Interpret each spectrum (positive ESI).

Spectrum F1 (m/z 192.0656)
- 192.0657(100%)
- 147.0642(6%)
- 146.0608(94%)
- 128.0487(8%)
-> Neutral losses: CH2O2 to 146.0608. Likely (2-oxo-2,3-dihydro-1H-indol-3-yl)acetic acid, O=C(O)CC1C(O)=Nc2ccccc21 (C10H9NO3, [M+H]+). A better scan would help confirm this. Estimated probability 0.82. Eluted at 115 s.
Chance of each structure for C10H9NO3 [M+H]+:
- (2-oxo-2,3-dihydro-1H-indol-3-yl)acetic acid, O=C(O)CC1C(O)=Nc2ccccc21, p=82%
- other, p=18%

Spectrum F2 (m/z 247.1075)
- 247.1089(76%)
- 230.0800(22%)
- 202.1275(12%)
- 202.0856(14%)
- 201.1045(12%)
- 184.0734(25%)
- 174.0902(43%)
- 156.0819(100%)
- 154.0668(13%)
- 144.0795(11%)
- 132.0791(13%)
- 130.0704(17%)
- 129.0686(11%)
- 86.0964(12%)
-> Neutral losses: CH3NO to 202.0856. Ion formula C13H15N2O3+; adduct and structure open. Eluted at 94 s.

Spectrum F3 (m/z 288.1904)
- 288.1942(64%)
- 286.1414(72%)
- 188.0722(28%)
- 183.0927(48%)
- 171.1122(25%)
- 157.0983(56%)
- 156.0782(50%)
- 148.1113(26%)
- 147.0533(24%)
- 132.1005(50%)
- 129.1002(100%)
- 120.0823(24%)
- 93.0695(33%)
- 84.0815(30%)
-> Low-mass fragments fit 93.0695 C7H9+. No confident formula. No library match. Eluted at 110 s.

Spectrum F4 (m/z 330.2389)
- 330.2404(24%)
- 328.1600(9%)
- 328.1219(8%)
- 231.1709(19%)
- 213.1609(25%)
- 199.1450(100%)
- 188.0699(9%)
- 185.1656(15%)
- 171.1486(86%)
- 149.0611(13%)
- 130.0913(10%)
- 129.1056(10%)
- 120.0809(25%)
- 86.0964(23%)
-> Peaks explained: 199.1450 C10H19N2O2+, 171.1486 C9H19N2O+, 120.0809 C8H10N+. Likely formula C16H31N3O4 ([M+H]+, ion C16H32N3O4+). Estimated probability 0.76. Eluted at 124 s.

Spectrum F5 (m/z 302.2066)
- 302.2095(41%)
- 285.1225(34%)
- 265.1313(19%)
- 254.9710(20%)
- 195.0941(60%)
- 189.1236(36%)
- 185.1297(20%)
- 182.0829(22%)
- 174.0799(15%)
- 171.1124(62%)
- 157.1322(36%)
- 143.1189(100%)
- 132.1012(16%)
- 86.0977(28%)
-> Ion formula C14H28N3O4+; adduct and structure open. A better scan would help confirm this. Eluted at 108 s.

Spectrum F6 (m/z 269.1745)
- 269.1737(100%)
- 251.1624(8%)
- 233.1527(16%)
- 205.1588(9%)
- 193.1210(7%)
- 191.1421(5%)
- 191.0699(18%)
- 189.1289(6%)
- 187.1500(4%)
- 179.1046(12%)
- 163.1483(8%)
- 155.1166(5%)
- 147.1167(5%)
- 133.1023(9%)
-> Neutral losses: 2 H2O to 233.1527, CH2O2 + H2O to 205.1588. Ion formula C15H25O4+; adduct and structure open. A better scan would help confirm this. Eluted at 117 s.

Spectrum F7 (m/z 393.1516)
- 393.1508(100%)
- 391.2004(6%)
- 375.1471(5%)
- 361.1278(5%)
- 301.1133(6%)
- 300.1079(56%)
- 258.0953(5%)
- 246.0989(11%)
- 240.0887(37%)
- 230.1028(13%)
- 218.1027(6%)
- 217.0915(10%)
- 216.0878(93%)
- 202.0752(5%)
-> [M+H]+ of C16H20N6O6; best candidate, uncertain: COC(=O)NC(C(=O)OC)C(O)Cc1c(C)nc2n(C)c3nc[nH]c3c(=O)n12. Likely class: Carboxylic acids and derivatives. Estimated probability 0.65. Eluted at 116 s.
Chance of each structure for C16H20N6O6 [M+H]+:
- COC(=O)NC(C(=O)OC)C(O)Cc1c(C)nc2n(C)c3nc[nH]c3c(=O)n12, p=65%
- COC(=O)NC(CC(O)c1c(C)nc2n(C)c3nc[nH]c3c(=O)n12)C(=O)OC (in silico), p=3%
- other, p=32%

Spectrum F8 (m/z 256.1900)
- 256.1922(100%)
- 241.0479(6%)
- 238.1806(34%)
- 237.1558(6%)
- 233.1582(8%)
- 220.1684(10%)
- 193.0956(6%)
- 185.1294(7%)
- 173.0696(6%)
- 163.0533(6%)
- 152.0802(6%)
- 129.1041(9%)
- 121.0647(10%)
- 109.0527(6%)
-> Neutral losses: H2O to 238.1806, 2 H2O to 220.1684. Best ion formula, uncertain: C14H26NO3+. Eluted at 104 s.

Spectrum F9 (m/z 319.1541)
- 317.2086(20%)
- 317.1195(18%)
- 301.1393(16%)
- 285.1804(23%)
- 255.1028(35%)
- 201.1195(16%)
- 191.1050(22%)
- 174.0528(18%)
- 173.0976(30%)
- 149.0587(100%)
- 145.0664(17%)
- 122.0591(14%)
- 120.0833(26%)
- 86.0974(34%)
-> Neutral losses: C6H10O4 to 173.0976. No confident formula. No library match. Eluted at 124 s.

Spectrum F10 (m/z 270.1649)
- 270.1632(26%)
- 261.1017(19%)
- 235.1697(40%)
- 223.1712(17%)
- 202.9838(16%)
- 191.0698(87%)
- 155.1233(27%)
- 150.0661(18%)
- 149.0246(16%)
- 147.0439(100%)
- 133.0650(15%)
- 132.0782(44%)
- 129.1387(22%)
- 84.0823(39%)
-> Low-mass fragments fit 129.1387 C7H17N2+. No confident formula. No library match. Eluted at 125 s.

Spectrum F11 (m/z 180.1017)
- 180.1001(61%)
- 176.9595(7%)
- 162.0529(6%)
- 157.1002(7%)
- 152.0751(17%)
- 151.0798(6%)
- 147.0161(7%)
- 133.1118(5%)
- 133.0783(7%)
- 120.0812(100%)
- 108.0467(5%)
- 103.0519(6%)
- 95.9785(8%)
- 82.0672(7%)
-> Neutral losses: C2H4O2 to 120.0812. Low-mass fragments fit 120.0812 C8H10N+. No confident formula. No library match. Eluted at 92 s.

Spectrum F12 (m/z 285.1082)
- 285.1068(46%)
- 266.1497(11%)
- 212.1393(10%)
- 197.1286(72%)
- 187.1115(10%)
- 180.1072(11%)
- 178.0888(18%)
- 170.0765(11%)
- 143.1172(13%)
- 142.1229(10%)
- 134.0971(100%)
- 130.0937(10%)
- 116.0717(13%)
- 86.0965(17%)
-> Low-mass fragments fit 142.1229 C8H16NO+, 134.0971 C9H12N+, 86.0965 C5H12N+. Ranked ion formulas (unconfirmed): C12H17N2O6+ (45% of fragment height). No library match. Eluted at 100 s.

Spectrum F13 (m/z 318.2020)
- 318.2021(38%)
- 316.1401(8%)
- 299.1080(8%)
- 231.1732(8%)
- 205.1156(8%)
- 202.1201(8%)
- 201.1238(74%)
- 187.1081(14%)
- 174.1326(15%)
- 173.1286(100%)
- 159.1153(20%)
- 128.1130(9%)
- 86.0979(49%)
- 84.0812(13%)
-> Likely formula C14H27N3O5 ([M+H]+, ion C14H28N3O5+). Likely class: Carboxylic acids and derivatives. Estimated probability 0.84. Eluted at 108 s.
Chance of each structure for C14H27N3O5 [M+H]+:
- Ser-Ile-Val, CCC(C)C(NC(=O)C(N)CO)C(=O)NC(C(=O)O)C(C)C, p=31%
- Ser-Leu-Val, CC(C)CC(NC(=O)C(N)CO)C(=O)NC(C(=O)O)C(C)C, p=18%
- Leu-Ser-Val, CC(C)CC(N)C(=O)NC(CO)C(=O)NC(C(=O)O)C(C)C, p=9%
- Ile-Ser-Val, CCC(C)C(N)C(=O)NC(CO)C(=O)NC(C(=O)O)C(C)C, p=4%
- other, p=38%

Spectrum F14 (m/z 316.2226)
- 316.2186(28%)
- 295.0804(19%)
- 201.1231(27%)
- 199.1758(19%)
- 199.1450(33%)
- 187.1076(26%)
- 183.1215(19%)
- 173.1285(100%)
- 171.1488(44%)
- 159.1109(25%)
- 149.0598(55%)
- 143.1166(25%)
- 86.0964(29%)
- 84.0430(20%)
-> Ion formula C15H30N3O4+; adduct and structure open. A better scan would help confirm this. Eluted at 102 s.

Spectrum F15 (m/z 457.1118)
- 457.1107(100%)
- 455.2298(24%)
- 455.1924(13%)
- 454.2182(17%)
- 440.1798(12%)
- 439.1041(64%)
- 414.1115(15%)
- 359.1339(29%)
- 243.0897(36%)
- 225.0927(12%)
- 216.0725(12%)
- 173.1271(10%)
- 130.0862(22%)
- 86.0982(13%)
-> Ion formula C17H22N4O9P+; adduct and structure open. Eluted at 107 s.

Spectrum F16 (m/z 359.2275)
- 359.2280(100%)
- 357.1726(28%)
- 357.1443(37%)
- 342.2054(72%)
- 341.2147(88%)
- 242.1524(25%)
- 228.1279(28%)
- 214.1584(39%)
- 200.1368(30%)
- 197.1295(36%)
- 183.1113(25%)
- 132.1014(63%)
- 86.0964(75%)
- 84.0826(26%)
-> Best ion formula, uncertain: C16H31N4O5+. A better scan would help confirm this. Eluted at 105 s.

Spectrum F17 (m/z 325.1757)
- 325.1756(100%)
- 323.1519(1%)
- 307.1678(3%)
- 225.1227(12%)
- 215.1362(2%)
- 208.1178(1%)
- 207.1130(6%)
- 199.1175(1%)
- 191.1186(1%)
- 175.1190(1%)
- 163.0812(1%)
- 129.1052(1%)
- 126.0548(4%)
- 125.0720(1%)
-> Best ion formula, uncertain: C16H25N2O5+. Estimated probability 0.61. Eluted at 110 s.
Chance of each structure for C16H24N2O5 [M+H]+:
- CC(C)(C)OC(=O)NC(CO)CNC(=O)OCc1ccccc1, p=5%
- Z-DAP(BOC)-OL, CC(C)(C)OC(=O)NCC(CO)NC(=O)OCc1ccccc1, p=5%
- other, p=90%

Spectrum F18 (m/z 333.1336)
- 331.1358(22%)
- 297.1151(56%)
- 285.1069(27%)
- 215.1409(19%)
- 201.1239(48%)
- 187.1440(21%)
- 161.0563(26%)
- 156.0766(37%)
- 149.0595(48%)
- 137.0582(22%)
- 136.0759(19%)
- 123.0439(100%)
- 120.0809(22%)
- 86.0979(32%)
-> Low-mass fragments fit 156.0766 C6H10N3O2+, 136.0759 C8H10NO+, 123.0439 C7H7O2+, 120.0809 C8H10N+. No confident formula. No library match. Eluted at 114 s.

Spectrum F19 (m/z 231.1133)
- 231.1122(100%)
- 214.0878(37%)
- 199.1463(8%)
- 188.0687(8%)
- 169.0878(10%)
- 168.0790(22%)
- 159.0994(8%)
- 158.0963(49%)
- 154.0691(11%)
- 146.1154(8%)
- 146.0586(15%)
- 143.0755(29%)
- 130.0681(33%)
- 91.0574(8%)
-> Neutral losses: NH3 to 214.0878. Ion formula C13H15N2O2+; adduct and structure open. Eluted at 104 s.

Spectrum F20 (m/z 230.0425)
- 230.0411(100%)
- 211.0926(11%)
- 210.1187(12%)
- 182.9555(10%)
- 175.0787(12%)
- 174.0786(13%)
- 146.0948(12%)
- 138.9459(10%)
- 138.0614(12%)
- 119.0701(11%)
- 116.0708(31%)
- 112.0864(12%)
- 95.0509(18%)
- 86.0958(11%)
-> Ion formula C10H9NNaO4+; adduct and structure open. Another ion of the same compound would help confirm this. Some main peaks are unassigned, so the spectrum may be mixed. Eluted at 100 s.

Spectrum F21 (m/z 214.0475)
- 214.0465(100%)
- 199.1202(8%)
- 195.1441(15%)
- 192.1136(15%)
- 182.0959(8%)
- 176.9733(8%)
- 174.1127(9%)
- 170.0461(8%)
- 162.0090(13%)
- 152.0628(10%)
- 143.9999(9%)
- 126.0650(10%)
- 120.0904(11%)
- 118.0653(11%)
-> Ion formula C10H9NNaO3+; adduct and structure open. Another ion of the same compound would help confirm this. Eluted at 119 s.

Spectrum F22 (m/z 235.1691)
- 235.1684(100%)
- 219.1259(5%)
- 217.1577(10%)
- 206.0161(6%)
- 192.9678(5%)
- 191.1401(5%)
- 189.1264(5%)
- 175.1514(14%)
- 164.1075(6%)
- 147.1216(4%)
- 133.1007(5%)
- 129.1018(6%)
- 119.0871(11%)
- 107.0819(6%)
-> Neutral losses: H2O to 217.1577, C2H6O to 189.1264. Low-mass fragments fit 164.1075 C10H14NO+, 133.1007 C10H13+. No confident formula. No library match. Eluted at 126 s.

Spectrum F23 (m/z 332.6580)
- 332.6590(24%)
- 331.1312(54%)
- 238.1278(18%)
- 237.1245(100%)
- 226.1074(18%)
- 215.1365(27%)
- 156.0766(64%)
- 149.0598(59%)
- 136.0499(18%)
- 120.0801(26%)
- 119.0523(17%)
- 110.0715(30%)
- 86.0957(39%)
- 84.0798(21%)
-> Low-mass fragments fit 110.0715 C5H8N3+. No confident formula. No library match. Eluted at 112 s.

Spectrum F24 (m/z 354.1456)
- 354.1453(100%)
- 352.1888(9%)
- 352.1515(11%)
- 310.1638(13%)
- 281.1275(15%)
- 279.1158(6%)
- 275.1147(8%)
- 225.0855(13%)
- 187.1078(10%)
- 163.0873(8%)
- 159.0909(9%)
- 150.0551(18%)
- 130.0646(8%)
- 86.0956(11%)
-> Best ion formula, uncertain: C19H20N3O4+. A better scan would help confirm this. Eluted at 122 s.

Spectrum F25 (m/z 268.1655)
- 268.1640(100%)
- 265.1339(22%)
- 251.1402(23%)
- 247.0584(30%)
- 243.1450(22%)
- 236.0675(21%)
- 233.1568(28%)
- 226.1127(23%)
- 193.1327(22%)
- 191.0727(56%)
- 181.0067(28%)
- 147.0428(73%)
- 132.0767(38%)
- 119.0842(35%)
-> Neutral losses: NH3 to 251.1402, C2H5NO2 to 193.1327. No confident formula. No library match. Eluted at 125 s.

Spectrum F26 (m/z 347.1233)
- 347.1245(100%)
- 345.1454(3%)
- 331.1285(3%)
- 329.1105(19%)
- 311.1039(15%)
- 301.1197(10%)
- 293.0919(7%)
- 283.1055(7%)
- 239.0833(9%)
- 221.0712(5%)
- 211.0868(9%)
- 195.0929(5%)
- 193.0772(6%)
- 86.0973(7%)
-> Neutral losses: 3 H2O to 293.0919. Assigned ions: 311.1039 C17H15N2O4+, 211.0868 C13H11N2O+. Likely formula C17H18N2O6 ([M+H]+, ion C17H19N2O6+). Eluted at 109 s.

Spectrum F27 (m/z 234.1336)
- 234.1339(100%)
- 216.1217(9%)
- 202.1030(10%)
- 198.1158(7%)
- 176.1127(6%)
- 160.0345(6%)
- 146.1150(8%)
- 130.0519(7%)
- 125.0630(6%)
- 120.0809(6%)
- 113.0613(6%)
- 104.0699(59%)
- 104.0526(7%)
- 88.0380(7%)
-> Likely formula C10H19NO5 ([M+H]+, ion C10H20NO5+). Eluted at 101 s.

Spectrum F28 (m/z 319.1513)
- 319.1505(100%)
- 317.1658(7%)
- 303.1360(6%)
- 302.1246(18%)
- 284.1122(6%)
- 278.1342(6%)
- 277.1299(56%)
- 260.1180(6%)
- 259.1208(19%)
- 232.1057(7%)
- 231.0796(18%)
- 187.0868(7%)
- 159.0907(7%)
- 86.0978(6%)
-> Neutral losses: NH3 to 302.1246. Best ion formula, uncertain: C14H19N6O3+. A better scan would help confirm this. Estimated probability 0.75. Eluted at 99 s.

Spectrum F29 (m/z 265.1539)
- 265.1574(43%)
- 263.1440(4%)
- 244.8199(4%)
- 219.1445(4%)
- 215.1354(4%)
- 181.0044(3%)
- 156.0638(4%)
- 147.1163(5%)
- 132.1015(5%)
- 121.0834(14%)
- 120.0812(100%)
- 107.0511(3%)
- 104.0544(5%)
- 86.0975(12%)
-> Likely Phenylalanylvaline, CC(C)C(NC(=O)C(N)Cc1ccccc1)C(=O)O or a close isomer (C14H20N2O3, [M+H]+). A better scan would help confirm this. Estimated probability 0.75. Eluted at 95 s.
Chance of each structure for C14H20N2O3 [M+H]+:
- Phenylalanylvaline, CC(C)C(NC(=O)C(N)Cc1ccccc1)C(=O)O, p=75%
- other, p=25%

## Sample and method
Source: Mus musculus
Mass spectrometer: maXis
Sample: treatment: poly I:C, no Streptococcus; material: cecum
Data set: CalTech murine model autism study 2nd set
